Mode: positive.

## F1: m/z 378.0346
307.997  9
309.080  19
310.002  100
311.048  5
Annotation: Likely inorganic or metal-containing ion. A better scan would help confirm this. Estimated probability 0.78. Retention 8.1 min. CE 35.

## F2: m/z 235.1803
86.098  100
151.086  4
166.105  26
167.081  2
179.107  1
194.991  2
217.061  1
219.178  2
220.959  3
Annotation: Best ion formula, uncertain: C14H23N2O+. Estimated probability 0.65. Retention 8.1 min. CE 35.
Peaks:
- 151.086 C8H11N2O+ (C6H12 lost)
- 86.098 C5H12N+

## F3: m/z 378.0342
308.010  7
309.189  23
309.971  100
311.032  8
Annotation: Likely inorganic or metal-containing ion. A better scan would help confirm this. Estimated probability 0.78. Retention 8.2 min. CE 35.

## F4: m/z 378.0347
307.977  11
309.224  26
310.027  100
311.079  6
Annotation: Likely inorganic or metal-containing ion. A better scan would help confirm this. Estimated probability 0.78. Retention 8.2 min. CE 35.

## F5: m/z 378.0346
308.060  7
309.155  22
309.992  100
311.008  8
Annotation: Likely inorganic or metal-containing ion. A better scan would help confirm this. Estimated probability 0.78. Retention 8.2 min. CE 35.

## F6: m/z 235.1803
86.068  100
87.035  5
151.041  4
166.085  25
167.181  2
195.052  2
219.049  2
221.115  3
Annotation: Best ion formula, uncertain: C14H23N2O+. Much of the strong signal is not assigned to this ion. Retention 8.2 min. CE 35.

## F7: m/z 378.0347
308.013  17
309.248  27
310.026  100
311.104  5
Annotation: Likely inorganic or metal-containing ion. A better scan would help confirm this. Estimated probability 0.78. Retention 8.3 min. CE 35.

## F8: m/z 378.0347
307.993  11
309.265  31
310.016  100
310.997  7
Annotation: Likely inorganic or metal-containing ion. A better scan would help confirm this. Estimated probability 0.78. Retention 8.3 min. CE 35.

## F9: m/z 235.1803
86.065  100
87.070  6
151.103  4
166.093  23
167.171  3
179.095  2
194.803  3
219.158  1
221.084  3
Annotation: Best ion formula, uncertain: C14H23N2O+. Much of the strong signal is not assigned to this ion. Retention 8.3 min. CE 35.

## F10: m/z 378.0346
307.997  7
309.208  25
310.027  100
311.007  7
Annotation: Likely inorganic or metal-containing ion. A better scan would help confirm this. Estimated probability 0.78. Retention 8.3 min. CE 35.

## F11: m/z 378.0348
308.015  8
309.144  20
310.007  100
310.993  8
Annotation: Likely inorganic or metal-containing ion. A better scan would help confirm this. Estimated probability 0.78. Retention 8.4 min. CE 35.

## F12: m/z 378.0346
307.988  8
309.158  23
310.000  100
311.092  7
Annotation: Likely inorganic or metal-containing ion. A better scan would help confirm this. Estimated probability 0.78. Retention 8.5 min. CE 35.

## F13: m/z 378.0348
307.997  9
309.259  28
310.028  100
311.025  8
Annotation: Likely inorganic or metal-containing ion. A better scan would help confirm this. Estimated probability 0.78. Retention 8.5 min. CE 35.

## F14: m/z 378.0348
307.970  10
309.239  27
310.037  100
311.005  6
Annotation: Likely inorganic or metal-containing ion. A better scan would help confirm this. Estimated probability 0.78. Retention 8.5 min. CE 35.

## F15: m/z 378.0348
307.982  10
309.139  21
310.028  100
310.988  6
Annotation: Likely inorganic or metal-containing ion. A better scan would help confirm this. Estimated probability 0.78. Retention 8.5 min. CE 35.

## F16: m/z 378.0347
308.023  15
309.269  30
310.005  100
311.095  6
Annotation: Likely inorganic or metal-containing ion. A better scan would help confirm this. Estimated probability 0.78. Retention 8.6 min. CE 35.

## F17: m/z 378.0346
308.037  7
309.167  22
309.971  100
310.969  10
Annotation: Likely inorganic or metal-containing ion. A better scan would help confirm this. Estimated probability 0.78. Retention 8.6 min. CE 35.

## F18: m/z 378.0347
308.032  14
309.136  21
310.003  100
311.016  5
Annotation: Likely inorganic or metal-containing ion. A better scan would help confirm this. Estimated probability 0.78. Retention 8.7 min. CE 35.

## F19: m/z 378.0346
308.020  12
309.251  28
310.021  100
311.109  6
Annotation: Likely inorganic or metal-containing ion. A better scan would help confirm this. Estimated probability 0.78. Retention 8.7 min. CE 35.

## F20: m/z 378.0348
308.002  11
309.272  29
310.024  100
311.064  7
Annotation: Likely inorganic or metal-containing ion. A better scan would help confirm this. Estimated probability 0.78. Retention 8.7 min. CE 35.

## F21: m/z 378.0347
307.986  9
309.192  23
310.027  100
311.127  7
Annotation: Likely inorganic or metal-containing ion. A better scan would help confirm this. Estimated probability 0.78. Retention 8.8 min. CE 35.

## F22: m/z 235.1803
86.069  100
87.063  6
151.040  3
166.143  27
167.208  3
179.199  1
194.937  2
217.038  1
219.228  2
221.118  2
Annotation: Best ion formula, uncertain: C14H23N2O+. Much of the strong signal is not assigned to this ion. Retention 8.8 min. CE 35.

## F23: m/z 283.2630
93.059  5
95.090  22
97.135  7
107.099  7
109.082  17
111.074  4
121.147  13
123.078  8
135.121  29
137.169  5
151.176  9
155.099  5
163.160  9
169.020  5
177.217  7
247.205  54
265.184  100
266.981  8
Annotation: Best ion formula, uncertain: C18H35O2+. This spectrum alone may not be enough to confirm it. Much of the strong signal is not assigned to this ion. Retention 8.8 min. CE 35.

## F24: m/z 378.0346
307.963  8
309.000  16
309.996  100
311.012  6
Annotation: Likely inorganic or metal-containing ion. A better scan would help confirm this. Estimated probability 0.78. Retention 8.8 min. CE 35.

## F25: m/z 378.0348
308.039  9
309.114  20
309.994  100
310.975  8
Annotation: Likely inorganic or metal-containing ion. A better scan would help confirm this. Estimated probability 0.78. Retention 8.8 min. CE 35.

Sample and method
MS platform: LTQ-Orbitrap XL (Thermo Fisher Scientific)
Sample: blank injection
Dataset: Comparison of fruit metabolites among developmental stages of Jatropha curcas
